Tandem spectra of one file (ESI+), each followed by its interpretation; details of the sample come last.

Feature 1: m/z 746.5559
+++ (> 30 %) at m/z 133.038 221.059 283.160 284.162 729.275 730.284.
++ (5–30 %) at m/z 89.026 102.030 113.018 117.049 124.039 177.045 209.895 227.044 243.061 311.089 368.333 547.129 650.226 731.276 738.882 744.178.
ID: Tentative composition C37H80NO13+. This scan alone may not settle the call. It comes off at 6.6 min.

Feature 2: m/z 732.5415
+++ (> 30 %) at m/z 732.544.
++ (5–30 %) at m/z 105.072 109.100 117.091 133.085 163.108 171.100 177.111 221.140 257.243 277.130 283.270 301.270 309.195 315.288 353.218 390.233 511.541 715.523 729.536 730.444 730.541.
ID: Tentative composition C36H78NO13+. It comes off at 6.6 min.

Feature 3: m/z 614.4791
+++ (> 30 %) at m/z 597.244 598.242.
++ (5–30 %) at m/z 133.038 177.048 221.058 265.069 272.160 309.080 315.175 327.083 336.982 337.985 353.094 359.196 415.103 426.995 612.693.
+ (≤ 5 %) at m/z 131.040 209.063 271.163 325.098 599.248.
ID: The ion is C31H68NO10+. This scan alone may not settle the call. It comes off at 6.6 min.

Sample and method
Organism: Homo sapiens
Acquired on: maXis
This injection: material: skin swab
Project: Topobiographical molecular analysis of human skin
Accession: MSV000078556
